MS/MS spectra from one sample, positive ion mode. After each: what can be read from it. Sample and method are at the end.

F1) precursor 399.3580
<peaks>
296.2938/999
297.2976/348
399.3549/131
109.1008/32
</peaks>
[M+H]+ of C23H46N2O3; probably pendecamaine, CCCCCCCCCCCCCCCC(=O)NCCC[N+](C)(C)CC(=O)[O-] or a near isomer. Likely class: Carboxylic acids and derivatives. tR 297 s.
Ranked candidates for C23H46N2O3 [M+H]+: pendecamaine, CCCCCCCCCCCCCCCC(=O)NCCC[N+](C)(C)CC(=O)[O-] (0.80) | other (0.20)
Assigned peaks: 296.2938 C19H38NO+ | 399.3549 C23H47N2O3+ precursor

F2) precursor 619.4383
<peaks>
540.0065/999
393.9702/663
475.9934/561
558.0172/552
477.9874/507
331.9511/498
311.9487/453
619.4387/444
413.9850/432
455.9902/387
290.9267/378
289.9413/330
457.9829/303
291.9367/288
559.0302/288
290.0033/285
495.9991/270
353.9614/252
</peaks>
Ion formula C31H64NaO10+; adduct and structure open. Another ion of the same compound would help confirm this. Some main peaks are unassigned, so the spectrum may be mixed. tR 420 s.

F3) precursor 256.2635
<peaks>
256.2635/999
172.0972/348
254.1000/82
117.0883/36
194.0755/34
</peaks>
Ion formula probably C16H34NO+. tR 546 s.

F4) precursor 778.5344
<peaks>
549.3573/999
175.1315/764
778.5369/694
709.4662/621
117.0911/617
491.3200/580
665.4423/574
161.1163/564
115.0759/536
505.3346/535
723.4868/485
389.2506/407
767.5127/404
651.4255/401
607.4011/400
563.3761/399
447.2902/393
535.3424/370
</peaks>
Fragments with one fitting formula: 115.0759 C6H11O2+. tR 594 s.

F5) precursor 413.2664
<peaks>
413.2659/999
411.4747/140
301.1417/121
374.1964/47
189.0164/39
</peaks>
Ion C24H38NaO4+, likely [M+Na]+ of C24H38O4; structure open. tR 599 s.

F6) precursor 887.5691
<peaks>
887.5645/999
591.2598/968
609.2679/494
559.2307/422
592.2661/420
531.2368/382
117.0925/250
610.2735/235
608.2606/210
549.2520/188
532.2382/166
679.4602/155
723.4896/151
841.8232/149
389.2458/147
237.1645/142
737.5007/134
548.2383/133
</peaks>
Ion formula probably C55H75N4O6+. Likely class: Tetrapyrroles and derivatives. tR 656 s.
Ranked candidates for C55H74N4O6 [M+H]+: Bacteriochlorophyll B, CC=C1c2cc3[nH]c4c(c3C)C(=O)C(C(=O)OC)c4c3nc(cc4[nH]c(cc(n2)C1C)c(C(C)=O)c4C)C(C)C3CCC(=O)OCC=C(C)CCCC(C)CCCC(C)CCCC(C)C (0.23) | C=Cc1c2[nH]c(c1C)C=C1NC(=C3c4[nH]c(c(C)c4C(=O)C3C(=O)OC)C=c3[nH]c(c(C=O)c3CC)=C2)C(CCC(=O)OCC=C(C)CCCC(C)CCCC(C)CCCC(C)C)C1C (0.05) | other (0.72)
Assigned peaks: 237.1645 C18H21+ | 531.2368 C33H31N4O3+ | 548.2383 C33H32N4O4+• | 549.2520 C33H33N4O4+ | 559.2307 C34H31N4O4+ | 591.2598 C35H35N4O5+ | 608.2606 C35H36N4O6+• | 609.2679 C35H37N4O6+ | 887.5645 C55H75N4O6+ precursor

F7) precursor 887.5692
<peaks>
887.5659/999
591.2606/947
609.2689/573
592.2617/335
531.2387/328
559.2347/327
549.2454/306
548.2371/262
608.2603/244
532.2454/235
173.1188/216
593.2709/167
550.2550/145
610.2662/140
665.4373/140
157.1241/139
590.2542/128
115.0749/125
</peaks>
Ion formula probably C55H75N4O6+. Likely class: Tetrapyrroles and derivatives. tR 658 s.
Ranked candidates for C55H74N4O6 [M+H]+: Bacteriochlorophyll B, CC=C1c2cc3[nH]c4c(c3C)C(=O)C(C(=O)OC)c4c3nc(cc4[nH]c(cc(n2)C1C)c(C(C)=O)c4C)C(C)C3CCC(=O)OCC=C(C)CCCC(C)CCCC(C)CCCC(C)C (0.23) | C=Cc1c2[nH]c(c1C)C=C1NC(=C3c4[nH]c(c(C)c4C(=O)C3C(=O)OC)C=c3[nH]c(c(C=O)c3CC)=C2)C(CCC(=O)OCC=C(C)CCCC(C)CCCC(C)CCCC(C)C)C1C (0.04) | other (0.73)
Assigned peaks: 115.0749 C6H11O2+ | 531.2387 C33H31N4O3+ | 550.2550 C35H36NO5+ | 559.2347 C34H31N4O4+ | 590.2542 C37H36NO6+ | 591.2606 C35H35N4O5+ | 608.2603 C35H36N4O6+• | 609.2689 C35H37N4O6+ | 887.5659 C55H75N4O6+ precursor

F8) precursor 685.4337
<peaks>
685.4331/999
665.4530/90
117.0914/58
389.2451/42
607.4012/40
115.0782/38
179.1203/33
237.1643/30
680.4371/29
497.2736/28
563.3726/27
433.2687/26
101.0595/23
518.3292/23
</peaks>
Ion formula probably C42H63NaO4P+. Another ion of the same compound would help confirm this. tR 672 s.

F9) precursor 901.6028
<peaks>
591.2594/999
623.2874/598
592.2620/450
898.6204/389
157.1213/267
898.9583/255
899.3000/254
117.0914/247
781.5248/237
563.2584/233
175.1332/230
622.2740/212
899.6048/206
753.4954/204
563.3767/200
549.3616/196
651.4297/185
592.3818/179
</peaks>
Fragments with one fitting formula: 117.0914 C6H13O2+. tR 701 s.

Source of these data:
Acquired on: maXis
Study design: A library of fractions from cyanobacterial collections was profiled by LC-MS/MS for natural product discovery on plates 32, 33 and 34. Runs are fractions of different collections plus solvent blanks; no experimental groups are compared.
This injection: run type: blank
Dataset: Cyanobacteria Plate 32 33 34
